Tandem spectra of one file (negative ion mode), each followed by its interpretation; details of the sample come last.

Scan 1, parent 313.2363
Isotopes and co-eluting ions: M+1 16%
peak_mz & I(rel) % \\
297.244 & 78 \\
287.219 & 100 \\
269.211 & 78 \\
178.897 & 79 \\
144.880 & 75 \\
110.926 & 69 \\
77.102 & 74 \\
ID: Best ion formula, uncertain: C18H33O4-. Much of the strong signal is not assigned to this ion. tR 16.5 min. Energy setting: 25.

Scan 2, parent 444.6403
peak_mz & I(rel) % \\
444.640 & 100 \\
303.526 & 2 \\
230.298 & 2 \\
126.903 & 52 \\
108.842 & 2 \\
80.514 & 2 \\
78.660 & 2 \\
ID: Likely inorganic or metal-containing ion. This scan alone may not settle the call. tR 16.5 min. Energy setting: 25.

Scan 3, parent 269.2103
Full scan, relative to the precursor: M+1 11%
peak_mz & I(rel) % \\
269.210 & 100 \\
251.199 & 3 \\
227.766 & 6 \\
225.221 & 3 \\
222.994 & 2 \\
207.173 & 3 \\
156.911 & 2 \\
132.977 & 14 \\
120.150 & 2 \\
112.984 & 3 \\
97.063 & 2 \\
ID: Mass differences fit H2O to 251.199, CO2 to 225.221. Best ion formula, uncertain: C16H29O3-. This scan alone may not settle the call. tR 16.5 min. Energy setting: 25.

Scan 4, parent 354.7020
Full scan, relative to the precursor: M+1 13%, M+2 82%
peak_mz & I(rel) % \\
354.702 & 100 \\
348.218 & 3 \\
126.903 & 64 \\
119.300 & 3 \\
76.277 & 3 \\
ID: Likely inorganic or metal-containing ion. This scan alone may not settle the call. tR 16.5 min. Energy setting: 25.

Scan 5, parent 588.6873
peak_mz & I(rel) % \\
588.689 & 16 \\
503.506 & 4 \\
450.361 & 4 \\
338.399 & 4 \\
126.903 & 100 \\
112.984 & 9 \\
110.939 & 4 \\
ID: Likely inorganic or metal-containing ion. This scan alone may not settle the call. tR 16.5 min. Energy setting: 25.

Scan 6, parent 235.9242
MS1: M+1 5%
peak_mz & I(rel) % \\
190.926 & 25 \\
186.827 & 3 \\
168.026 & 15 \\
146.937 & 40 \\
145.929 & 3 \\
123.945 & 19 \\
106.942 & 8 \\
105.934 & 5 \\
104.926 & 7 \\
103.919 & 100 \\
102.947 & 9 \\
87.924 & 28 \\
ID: Likely inorganic or metal-containing ion. tR 16.5 min. Energy setting: 25.

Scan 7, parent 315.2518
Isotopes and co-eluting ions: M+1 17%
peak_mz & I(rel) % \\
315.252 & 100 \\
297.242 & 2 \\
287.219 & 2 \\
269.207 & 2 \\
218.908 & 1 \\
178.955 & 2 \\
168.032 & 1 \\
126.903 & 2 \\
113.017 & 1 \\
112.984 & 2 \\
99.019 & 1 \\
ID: Mass differences fit C2H4 to 287.219. Best ion formula, uncertain: C18H35O4-. tR 16.6 min. Energy setting: 25.

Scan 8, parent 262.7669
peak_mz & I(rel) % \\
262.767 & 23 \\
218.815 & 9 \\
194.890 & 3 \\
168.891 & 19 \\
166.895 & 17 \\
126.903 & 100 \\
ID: Likely inorganic or metal-containing ion. The spectrum may be mixed. tR 16.6 min. Energy setting: 25.

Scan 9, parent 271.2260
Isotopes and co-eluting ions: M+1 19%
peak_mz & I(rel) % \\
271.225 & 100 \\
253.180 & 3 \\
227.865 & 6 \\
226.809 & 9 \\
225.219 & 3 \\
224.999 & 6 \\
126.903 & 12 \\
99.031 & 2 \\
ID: Mass differences fit CH2O2 to 225.219. Ion formula C16H31O3-; adduct and structure open. This scan alone may not settle the call. tR 16.6 min. Energy setting: 25.

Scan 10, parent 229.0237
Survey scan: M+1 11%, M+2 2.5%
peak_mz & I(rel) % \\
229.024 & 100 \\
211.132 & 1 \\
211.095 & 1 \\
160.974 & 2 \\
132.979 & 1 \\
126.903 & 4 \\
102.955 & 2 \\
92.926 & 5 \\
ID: Likely inorganic or metal-containing ion. tR 16.6 min. Energy setting: 25.

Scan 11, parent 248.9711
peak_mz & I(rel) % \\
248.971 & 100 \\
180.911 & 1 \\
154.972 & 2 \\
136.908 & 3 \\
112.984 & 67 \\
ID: Likely inorganic or metal-containing ion. The spectrum may be mixed. tR 16.6 min. Energy setting: 25.

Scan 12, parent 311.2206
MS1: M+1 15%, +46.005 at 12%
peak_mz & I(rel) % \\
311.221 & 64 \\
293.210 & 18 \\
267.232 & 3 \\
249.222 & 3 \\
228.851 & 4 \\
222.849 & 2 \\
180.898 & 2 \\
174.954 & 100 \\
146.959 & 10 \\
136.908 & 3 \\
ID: Mass differences fit H2O to 293.210. Best ion formula, uncertain: C18H31O4-. Much of the strong signal is not assigned to this ion. tR 16.6 min. Energy setting: 25.

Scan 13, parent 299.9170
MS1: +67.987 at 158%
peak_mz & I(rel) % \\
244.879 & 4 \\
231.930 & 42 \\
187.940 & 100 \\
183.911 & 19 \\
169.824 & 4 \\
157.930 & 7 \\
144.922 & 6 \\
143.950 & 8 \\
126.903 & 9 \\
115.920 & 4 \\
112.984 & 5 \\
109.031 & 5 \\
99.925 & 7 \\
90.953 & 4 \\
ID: Likely inorganic or metal-containing ion. tR 16.7 min. Energy setting: 25.

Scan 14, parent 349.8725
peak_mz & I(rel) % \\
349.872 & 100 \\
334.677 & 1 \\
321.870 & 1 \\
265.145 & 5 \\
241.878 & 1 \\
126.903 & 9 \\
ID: Likely inorganic or metal-containing ion. This scan alone may not settle the call. tR 16.7 min. Energy setting: 25.

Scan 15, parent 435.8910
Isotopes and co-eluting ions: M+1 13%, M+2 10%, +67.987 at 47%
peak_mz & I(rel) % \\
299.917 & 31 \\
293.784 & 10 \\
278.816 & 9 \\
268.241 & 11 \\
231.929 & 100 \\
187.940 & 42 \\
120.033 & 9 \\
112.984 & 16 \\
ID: Likely inorganic or metal-containing ion. tR 16.7 min. Energy setting: 25.

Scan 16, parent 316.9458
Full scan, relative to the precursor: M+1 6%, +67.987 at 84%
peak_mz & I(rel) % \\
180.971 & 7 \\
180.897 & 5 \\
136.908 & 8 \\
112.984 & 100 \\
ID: Likely inorganic or metal-containing ion. tR 16.7 min. Energy setting: 25.

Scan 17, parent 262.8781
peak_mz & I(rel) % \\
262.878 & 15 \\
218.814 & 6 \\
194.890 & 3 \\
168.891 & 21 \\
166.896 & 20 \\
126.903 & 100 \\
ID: Likely inorganic or metal-containing ion. tR 16.7 min. Energy setting: 25.

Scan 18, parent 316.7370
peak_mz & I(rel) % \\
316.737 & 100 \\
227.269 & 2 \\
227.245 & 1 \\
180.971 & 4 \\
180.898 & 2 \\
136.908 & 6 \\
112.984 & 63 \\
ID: Likely inorganic or metal-containing ion. The spectrum may be mixed. tR 16.7 min. Energy setting: 25.

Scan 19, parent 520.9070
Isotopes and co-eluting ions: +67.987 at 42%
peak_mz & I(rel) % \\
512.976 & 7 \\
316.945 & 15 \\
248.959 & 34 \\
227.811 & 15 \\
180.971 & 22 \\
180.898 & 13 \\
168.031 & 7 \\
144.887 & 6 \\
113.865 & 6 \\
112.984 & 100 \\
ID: Likely inorganic or metal-containing ion. tR 16.7 min. Energy setting: 25.

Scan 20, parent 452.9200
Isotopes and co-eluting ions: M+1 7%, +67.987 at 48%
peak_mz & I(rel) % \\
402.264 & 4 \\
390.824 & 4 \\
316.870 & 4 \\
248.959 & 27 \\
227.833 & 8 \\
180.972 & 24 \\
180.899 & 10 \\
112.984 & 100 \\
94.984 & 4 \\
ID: Likely inorganic or metal-containing ion. tR 16.7 min. Energy setting: 25.

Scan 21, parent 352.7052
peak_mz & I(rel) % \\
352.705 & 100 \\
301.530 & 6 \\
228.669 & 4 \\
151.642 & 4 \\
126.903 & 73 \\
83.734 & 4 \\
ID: Likely inorganic or metal-containing ion. This scan alone may not settle the call. tR 16.7 min. Energy setting: 25.

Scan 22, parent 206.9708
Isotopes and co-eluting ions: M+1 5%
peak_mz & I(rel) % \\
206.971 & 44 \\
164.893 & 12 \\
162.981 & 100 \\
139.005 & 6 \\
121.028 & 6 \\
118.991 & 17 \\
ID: Likely inorganic or metal-containing ion. This scan alone may not settle the call. tR 16.8 min. Energy setting: 25.

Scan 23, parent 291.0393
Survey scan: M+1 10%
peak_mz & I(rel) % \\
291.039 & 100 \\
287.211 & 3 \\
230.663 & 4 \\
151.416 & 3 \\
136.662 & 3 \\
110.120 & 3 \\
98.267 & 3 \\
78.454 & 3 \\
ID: Likely inorganic or metal-containing ion. This scan alone may not settle the call. tR 16.8 min. Energy setting: 25.

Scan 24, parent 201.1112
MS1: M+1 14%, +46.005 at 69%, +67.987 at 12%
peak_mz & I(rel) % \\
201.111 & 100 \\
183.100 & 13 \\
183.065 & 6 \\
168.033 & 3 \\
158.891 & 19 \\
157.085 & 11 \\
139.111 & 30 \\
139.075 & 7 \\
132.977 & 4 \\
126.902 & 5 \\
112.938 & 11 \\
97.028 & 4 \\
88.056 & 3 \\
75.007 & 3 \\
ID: Mass differences fit H2O to 183.100. Fragments: 183.100 C10H15O3-, 157.085 C8H13O3-, 139.111 C9H15O-. Best ion formula, uncertain: C10H17O4-. tR 16.8 min. Energy setting: 25.

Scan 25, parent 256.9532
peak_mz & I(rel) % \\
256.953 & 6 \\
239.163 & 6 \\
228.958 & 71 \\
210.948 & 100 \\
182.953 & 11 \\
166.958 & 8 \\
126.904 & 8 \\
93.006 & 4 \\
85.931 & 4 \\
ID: Likely inorganic or metal-containing ion. The spectrum may be mixed. tR 16.8 min. Energy setting: 25.

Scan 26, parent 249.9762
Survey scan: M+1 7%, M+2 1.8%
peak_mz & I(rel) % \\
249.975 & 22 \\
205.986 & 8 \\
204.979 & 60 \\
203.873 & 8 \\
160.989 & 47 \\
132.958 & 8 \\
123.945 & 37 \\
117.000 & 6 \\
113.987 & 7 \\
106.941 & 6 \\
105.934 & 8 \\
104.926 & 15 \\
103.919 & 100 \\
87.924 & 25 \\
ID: Likely inorganic or metal-containing ion. tR 16.8 min. Energy setting: 25.

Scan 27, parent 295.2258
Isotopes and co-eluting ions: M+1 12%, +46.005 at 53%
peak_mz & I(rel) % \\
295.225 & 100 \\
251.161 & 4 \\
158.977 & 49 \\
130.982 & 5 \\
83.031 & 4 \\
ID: Likely inorganic or metal-containing ion. This scan alone may not settle the call. tR 16.8 min. Energy setting: 25.

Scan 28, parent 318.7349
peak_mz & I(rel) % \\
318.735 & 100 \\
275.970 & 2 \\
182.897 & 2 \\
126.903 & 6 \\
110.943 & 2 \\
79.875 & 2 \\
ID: Likely inorganic or metal-containing ion. tR 16.8 min. Energy setting: 25.

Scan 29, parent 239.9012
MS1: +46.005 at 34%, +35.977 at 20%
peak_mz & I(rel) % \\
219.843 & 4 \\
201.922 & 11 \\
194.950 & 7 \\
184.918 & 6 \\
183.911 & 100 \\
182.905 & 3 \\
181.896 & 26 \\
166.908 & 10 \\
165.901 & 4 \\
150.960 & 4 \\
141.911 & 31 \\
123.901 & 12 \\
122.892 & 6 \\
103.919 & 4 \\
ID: Likely inorganic or metal-containing ion. tR 16.9 min. Energy setting: 25.

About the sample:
Organism or sample type: Mus musculus
Mass spectrometer: Thermo Q Exactive Plus Orbitrap
Genotype: LBP overexpression knock-in (LBP KI/KI)
Treatment: normal diet
Method: negative mode, reversed phase C18
Time: 16 weeks
Material: liver
Sample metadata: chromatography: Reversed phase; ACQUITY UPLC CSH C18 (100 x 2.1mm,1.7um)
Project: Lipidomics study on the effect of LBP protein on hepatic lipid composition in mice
